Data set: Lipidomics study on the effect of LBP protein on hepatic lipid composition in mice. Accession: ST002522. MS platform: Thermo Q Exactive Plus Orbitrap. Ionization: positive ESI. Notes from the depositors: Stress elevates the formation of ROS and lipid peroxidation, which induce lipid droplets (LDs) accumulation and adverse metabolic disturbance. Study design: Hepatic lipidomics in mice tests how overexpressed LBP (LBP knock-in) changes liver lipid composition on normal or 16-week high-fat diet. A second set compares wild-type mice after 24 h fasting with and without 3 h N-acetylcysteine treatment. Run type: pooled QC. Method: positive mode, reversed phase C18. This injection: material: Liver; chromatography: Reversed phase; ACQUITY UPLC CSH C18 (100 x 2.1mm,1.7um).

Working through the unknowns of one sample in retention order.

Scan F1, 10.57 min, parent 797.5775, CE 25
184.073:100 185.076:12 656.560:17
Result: Best ion formula, uncertain: C44H82N2O8P+. The spectrum may be mixed.
Annotated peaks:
  184.073 C5H15NO4P+

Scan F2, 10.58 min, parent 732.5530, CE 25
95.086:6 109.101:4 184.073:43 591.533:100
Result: Ion formula C40H79NO8P+; adduct and structure open.

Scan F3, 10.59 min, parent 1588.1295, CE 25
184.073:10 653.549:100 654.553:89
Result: Best ion formula, uncertain: C90H161N2O16P2+. This ion alone may not settle the call. Much of the strong signal is not assigned to this ion.

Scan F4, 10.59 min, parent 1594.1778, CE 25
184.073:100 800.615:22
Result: Probably PC 36:2, C44H84NO8P, as [2M+Na]+. This ion alone may not settle the call.

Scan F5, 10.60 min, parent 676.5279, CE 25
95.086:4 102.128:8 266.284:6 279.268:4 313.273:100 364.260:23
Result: Ion formula C37H75NO7P+; adduct and structure open.

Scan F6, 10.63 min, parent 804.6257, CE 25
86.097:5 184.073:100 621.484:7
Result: Tentatively the lipid PC O-40:5 (C48H88NO7P, [M+H-H2O]+). This ion alone may not settle the call.
Annotated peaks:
  86.097 C5H12N+
  184.073 C5H15NO4P+

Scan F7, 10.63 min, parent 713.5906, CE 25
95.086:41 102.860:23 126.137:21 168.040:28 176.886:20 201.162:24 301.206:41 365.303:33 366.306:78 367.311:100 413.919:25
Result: Best ion formula, uncertain: C45H78NO5+. What was isolated is the M+1 isotope of that ion.

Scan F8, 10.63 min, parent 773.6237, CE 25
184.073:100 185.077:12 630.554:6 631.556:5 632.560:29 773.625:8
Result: Probably PC O-36:2, C44H86NO7P, as [M+H]+. What was isolated is the M+1 isotope of that ion. The spectrum may be mixed.

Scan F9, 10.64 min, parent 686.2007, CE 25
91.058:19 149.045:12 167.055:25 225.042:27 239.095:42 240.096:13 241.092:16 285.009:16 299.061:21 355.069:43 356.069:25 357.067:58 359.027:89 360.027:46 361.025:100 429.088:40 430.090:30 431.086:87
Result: Likely siloxane background ion.

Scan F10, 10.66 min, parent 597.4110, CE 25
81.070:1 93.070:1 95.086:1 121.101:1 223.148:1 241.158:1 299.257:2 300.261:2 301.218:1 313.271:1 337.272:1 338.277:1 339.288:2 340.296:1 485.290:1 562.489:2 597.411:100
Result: Ion formula C35H58NaO6+; adduct and structure open. Class: Benzene and substituted derivatives. This ion alone may not settle the call.
Annotated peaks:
  81.070 C6H9+
  93.070 C7H9+
  95.086 C7H11+
  121.101 C9H13+
  223.148 C17H19+
  241.158 C17H21O+
  299.257 C18H35O3+
  301.218 C20H29O2+
  337.272 C19H38NaO3+
  339.288 C19H40NaO3+
  485.290 C27H42NaO6+ loss of C8H16
  597.411 C35H58NaO6+ (precursor)

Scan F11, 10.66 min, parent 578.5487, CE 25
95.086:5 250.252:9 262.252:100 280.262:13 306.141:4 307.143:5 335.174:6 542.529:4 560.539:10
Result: Ion formula C37H72NO3+; adduct and structure open.

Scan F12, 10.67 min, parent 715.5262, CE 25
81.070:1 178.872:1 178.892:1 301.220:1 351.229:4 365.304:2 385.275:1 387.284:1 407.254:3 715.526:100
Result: Best ion formula, uncertain: C45H72NaO5+. This ion alone may not settle the call.

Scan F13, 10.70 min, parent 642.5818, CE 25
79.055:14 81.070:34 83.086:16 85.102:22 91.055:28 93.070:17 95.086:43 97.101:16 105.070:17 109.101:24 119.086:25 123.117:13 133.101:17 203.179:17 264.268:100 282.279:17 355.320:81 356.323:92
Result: By mass alone: 133.101 C10H13+, 123.117 C9H15+, 119.086 C9H11+, 109.101 C8H13+, 105.070 C8H9+, 97.101 C7H13+, 95.086 C7H11+, 93.070 C7H9+, 91.055 C7H7+, 85.102 C6H13+, 83.086 C6H11+, 81.070 C6H9+, 79.055 C6H7+. No formula scored well. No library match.

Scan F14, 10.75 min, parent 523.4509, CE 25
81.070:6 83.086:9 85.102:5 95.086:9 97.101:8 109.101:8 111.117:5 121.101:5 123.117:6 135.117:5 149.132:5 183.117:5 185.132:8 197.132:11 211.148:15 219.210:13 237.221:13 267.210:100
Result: Ion formula C36H59O2+; adduct and structure open. This scan alone may not settle the call.

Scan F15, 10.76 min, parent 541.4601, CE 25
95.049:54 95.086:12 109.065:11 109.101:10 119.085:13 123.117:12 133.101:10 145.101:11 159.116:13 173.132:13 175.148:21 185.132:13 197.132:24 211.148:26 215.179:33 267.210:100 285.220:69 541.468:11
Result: Ion formula C36H61O3+; adduct and structure open.
